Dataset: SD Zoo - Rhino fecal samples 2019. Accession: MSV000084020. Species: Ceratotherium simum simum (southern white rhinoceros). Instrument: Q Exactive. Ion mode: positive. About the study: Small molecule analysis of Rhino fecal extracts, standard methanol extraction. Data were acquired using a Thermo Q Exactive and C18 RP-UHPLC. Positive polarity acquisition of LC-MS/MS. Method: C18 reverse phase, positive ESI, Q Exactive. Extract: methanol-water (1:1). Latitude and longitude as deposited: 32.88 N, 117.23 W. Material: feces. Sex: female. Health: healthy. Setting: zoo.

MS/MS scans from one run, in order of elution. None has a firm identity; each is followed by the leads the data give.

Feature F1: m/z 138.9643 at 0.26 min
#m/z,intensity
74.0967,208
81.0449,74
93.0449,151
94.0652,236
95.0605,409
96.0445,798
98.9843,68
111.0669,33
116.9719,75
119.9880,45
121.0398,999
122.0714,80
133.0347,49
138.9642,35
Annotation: Not annotated.

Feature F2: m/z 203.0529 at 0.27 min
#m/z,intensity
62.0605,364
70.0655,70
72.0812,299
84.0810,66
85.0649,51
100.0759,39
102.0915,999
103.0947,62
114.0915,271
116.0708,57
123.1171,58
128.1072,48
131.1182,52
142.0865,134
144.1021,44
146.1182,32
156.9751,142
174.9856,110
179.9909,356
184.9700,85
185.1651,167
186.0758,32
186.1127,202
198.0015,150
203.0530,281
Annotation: Best ion formula, uncertain: C6H12NaO6+. Much of the strong signal is not assigned to this ion.

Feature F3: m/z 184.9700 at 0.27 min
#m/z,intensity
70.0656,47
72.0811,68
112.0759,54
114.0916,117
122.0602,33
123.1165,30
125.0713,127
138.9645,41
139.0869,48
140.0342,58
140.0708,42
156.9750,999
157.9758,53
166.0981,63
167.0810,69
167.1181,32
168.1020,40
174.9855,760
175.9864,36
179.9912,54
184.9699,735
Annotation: Reads as inorganic or metal-containing ion. This scan alone may not settle the call.

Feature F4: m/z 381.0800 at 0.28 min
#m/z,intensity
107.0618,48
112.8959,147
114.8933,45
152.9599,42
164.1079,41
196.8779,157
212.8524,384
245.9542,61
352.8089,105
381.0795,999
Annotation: Reads as inorganic or metal-containing ion.

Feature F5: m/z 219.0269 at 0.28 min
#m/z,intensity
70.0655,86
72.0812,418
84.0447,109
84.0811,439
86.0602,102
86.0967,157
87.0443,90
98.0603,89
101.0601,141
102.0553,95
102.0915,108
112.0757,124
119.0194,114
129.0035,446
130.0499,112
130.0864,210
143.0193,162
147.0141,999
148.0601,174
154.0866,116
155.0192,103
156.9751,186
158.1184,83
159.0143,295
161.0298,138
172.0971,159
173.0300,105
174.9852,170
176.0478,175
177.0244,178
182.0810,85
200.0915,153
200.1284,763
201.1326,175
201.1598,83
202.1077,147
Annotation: By mass alone: 130.0499 C5H8NO3+, 102.0553 C4H8NO2+, 86.0602 C4H8NO+, 84.0447 C4H6NO+, 70.0655 C4H8N+.

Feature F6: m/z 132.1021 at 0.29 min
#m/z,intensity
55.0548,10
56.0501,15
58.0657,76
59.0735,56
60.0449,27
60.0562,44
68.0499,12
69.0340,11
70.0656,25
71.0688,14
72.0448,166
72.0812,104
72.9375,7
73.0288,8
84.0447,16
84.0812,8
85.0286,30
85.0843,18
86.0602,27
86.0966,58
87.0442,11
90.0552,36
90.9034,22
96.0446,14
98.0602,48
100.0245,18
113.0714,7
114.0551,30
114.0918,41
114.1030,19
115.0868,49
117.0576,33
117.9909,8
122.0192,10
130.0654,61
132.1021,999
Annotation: Ion C6H14NO2+, likely [M+H]+ of C6H13NO2; structure open.
Peaks:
- 132.1021 precursor
- 114.0918 C6H12NO+ (loss of H2O)
- 98.0602 C5H8NO+ (loss of CH6O)
- 90.0552 C3H8NO2+ (loss of C3H6)
- 87.0442 C4H7O2+ (loss of C2H7N)
- 86.0966 C5H12N+ (loss of CH2O2)
- 86.0602 C4H8NO+ (loss of C2H6O)
- 84.0812 C5H10N+ (loss of CH4O2)
- 84.0447 C4H6NO+ (loss of C2H8O)
- 73.0288 C3H5O2+ (loss of C3H9N)
- 72.0812 C4H10N+ (loss of C2H4O2)
- 72.0448 C3H6NO+ (loss of C3H8O)
- 70.0656 C4H8N+ (loss of C2H6O2)
- 69.0340 C4H5O+ (loss of C2H9NO)
- 68.0499 C4H6N+ (loss of C2H8O2)
- 60.0449 C2H6NO+ (loss of C4H8O)
- 58.0657 C3H8N+ (loss of C3H6O2)
- 56.0501 C3H6N+ (loss of C3H8O2)
- 55.0548 C4H7+ (loss of C2H7NO2)

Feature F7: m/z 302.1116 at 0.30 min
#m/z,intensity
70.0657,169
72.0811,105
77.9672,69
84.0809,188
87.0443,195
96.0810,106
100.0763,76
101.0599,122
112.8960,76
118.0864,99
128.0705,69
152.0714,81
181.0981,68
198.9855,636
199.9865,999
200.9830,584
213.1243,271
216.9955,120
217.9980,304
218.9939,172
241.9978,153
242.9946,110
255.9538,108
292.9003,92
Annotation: By mass alone: 152.0714 C8H10NO2+, 128.0705 C6H10NO2+, 118.0864 C5H12NO2+, 101.0599 C5H9O2+, 100.0763 C5H10NO+, 96.0810 C6H10N+, 87.0443 C4H7O2+, 84.0809 C5H10N+, 72.0811 C4H10N+, 70.0657 C4H8N+.

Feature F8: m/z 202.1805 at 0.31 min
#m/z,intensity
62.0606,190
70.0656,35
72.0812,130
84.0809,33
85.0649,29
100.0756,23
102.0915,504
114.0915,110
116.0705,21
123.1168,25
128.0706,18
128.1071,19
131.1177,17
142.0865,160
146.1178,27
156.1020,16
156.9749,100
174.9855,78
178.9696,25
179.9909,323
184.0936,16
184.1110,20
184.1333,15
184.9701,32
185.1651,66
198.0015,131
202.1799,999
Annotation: [M+H]+ of C11H23NO2; probably 4-Hydroxy-1-(2-hydroxyethyl)-2,2,6,6-tetramethylpiperidine, CC1(C)CC(O)CC(C)(C)N1CCO or a near isomer.
Possible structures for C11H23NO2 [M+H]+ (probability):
- 4-Hydroxy-1-(2-hydroxyethyl)-2,2,6,6-tetramethylpiperidine, CC1(C)CC(O)CC(C)(C)N1CCO 0.44
- 1-(2-hydroxyethyl)-2,2,5,5-tetramethylpiperidin-4-ol, CC1(C)CN(CCO)C(C)(C)CC1O 0.07
- 2,2-diethyl-1-hydroxy-6,6-dimethylpiperidin-4-ol, CCC1(CC)CC(O)CC(C)(C)N1O 0.03
- 1-hydroxy-2,2,6-trimethyl-6-propylpiperidin-4-ol, CCCC1(C)CC(O)CC(C)(C)N1O 0.03
- something else 0.43
Peaks:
- 202.1799 precursor
- 146.1178 C7H16NO2+ (loss of C4H8)
- 123.1168 C9H15+ (loss of C2H9NO2)
- 116.0705 C5H10NO2+ (loss of C6H14)
- 114.0915 C6H12NO+ (loss of C5H12O)
- 102.0915 C5H12NO+
- 100.0756 C5H10NO+
- 85.0649 C5H9O+
- 84.0809 C5H10N+
- 72.0812 C4H10N+
- 70.0656 C4H8N+
- 62.0606 C2H8NO+

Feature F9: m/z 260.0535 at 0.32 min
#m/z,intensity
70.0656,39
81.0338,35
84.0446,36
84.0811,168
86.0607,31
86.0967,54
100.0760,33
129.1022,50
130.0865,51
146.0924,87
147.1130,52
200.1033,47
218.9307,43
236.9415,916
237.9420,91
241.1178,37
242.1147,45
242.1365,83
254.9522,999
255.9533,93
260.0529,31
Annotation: Best ion formula, uncertain: C6H15NO8P+. This spectrum alone may not be enough to confirm it. Much of the strong signal is not assigned to this ion.

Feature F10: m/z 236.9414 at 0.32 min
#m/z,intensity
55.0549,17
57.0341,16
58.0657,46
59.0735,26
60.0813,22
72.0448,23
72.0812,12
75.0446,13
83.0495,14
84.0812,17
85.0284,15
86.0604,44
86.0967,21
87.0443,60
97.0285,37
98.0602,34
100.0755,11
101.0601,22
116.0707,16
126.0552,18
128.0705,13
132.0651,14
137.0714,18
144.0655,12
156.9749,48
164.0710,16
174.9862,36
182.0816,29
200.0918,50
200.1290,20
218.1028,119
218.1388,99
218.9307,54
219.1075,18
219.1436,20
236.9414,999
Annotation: Reads as inorganic or metal-containing ion. This scan alone may not settle the call.

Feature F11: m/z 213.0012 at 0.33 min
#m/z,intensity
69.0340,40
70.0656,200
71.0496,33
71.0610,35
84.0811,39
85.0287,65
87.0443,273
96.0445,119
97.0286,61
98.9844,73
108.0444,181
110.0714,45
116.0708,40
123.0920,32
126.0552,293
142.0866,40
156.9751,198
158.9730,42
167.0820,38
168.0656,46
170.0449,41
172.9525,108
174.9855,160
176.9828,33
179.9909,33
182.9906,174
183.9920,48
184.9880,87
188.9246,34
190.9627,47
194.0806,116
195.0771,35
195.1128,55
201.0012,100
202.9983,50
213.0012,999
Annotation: Neutral losses: CH2O to 182.9906. By mass alone: 85.0287 C4H5O2+.

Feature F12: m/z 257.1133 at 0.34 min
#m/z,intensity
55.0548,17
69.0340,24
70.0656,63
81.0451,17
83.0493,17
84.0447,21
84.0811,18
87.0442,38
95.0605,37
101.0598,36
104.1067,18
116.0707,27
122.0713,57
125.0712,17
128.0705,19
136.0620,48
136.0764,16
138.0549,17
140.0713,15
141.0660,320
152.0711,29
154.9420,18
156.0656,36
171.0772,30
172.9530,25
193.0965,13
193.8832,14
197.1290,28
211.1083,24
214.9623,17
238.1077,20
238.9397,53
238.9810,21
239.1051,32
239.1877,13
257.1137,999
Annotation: Best ion formula, uncertain: C11H17N2O5+. This scan alone may not settle the call.
Peaks:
- 257.1137 precursor
- 211.1083 C10H15N2O3+ (loss of CH2O2)
- 171.0772 C7H11N2O3+ (loss of C4H6O2)
- 156.0656 C7H10NO3+
- 152.0711 C8H10NO2+
- 141.0660 C6H9N2O2+
- 140.0713 C7H10NO2+
- 138.0549 C7H8NO2+
- 136.0764 C8H10NO+
- 128.0705 C6H10NO2+
- 125.0712 C6H9N2O+
- 116.0707 C5H10NO2+
- 104.1067 C5H14NO+
- 101.0598 C5H9O2+
- 95.0605 C5H7N2+
- 87.0442 C4H7O2+
- 84.0811 C5H10N+
- 84.0447 C4H6NO+
- 83.0493 C5H7O+
- 81.0451 C4H5N2+
- 70.0656 C4H8N+
- 69.0340 C4H5O+
- 55.0548 C4H7+

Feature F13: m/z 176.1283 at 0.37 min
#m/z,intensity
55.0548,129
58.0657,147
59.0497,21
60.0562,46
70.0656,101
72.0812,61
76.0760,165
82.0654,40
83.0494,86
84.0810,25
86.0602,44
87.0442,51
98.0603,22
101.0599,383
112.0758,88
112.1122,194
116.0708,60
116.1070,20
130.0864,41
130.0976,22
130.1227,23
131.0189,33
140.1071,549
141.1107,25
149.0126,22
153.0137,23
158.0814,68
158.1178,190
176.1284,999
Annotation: Tentatively 5-(2-hydroxypropylamino)pentanoic acid, CC(O)CNCCCCC(=O)O (C8H17NO3, [M+H]+).
Possible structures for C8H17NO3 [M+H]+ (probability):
- 5-(2-hydroxypropylamino)pentanoic acid, CC(O)CNCCCCC(=O)O 0.61
- 5-(3-hydroxypropylamino)pentanoic acid, O=C(O)CCCCNCCCO 0.09
- something else 0.30
Peaks:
- 176.1284 precursor
- 158.1178 C8H16NO2+ (loss of H2O)
- 140.1071 C8H14NO+ (loss of 2 H2O)
- 130.1227 C7H16NO+ (loss of CH2O2)
- 130.0864 C6H12NO2+ (loss of C2H6O)
- 116.0708 C5H10NO2+ (loss of C3H8O)
- 112.1122 C7H14N+ (loss of CH2O2 + H2O)
- 112.0758 C6H10NO+ (loss of C2H8O2)
- 101.0599 C5H9O2+ (loss of C3H9NO)
- 98.0603 C5H8NO+ (loss of C3H10O2)
- 87.0442 C4H7O2+ (loss of C4H11NO)
- 86.0602 C4H8NO+ (loss of C4H10O2)
- 84.0810 C5H10N+ (loss of C3H8O3)
- 83.0494 C5H7O+ (loss of C3H11NO2)
- 82.0654 C5H8N+ (loss of C3H10O3)
- 76.0760 C3H10NO+
- 72.0812 C4H10N+
- 70.0656 C4H8N+
- 58.0657 C3H8N+
- 55.0548 C4H7+

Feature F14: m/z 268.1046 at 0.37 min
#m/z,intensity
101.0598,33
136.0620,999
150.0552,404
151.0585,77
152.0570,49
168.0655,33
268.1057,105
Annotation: Likely Adenosine, Nc1ncnc2c1ncn2C1OC(CO)C(O)C1O (C10H13N5O4, [M+H]+). Class: Purine nucleosides.
Possible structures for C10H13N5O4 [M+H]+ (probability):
- Adenosine, Nc1ncnc2c1ncn2C1OC(CO)C(O)C1O 0.76
- something else 0.24
Peaks:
- 268.1057 precursor
- 150.0552 C8H8NO2+
- 136.0620 C5H6N5+ protonated adenine

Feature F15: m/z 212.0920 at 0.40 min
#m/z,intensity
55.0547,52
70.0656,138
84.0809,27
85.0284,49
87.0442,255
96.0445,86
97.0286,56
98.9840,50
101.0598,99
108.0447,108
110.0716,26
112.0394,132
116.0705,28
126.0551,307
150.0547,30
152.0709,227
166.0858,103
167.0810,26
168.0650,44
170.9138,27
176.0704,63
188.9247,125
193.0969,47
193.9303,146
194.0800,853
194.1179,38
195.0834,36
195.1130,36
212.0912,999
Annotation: Ion C10H14NO4+, likely [M+H]+ of C10H13NO4; structure open.
Possible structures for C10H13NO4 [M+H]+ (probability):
- 4-[2-formyl-5-(hydroxymethyl)pyrrol-1-yl]butanoic acid, O=Cc1ccc(CO)n1CCCC(=O)O 0.31
- something else 0.69
Peaks:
- 212.0912 precursor
- 176.0704 C10H10NO2+ (loss of 2 H2O)
- 168.0650 C8H10NO3+ (loss of C2H4O)
- 166.0858 C9H12NO2+ (loss of CH2O2)
- 152.0709 C8H10NO2+ (loss of C2H4O2)
- 126.0551 C6H8NO2+ (loss of C4H6O2)
- 112.0394 C5H6NO2+
- 108.0447 C6H6NO+
- 101.0598 C5H9O2+
- 97.0286 C5H5O2+
- 96.0445 C5H6NO+
- 87.0442 C4H7O2+
- 85.0284 C4H5O2+
- 70.0656 C4H8N+
- 55.0547 C4H7+
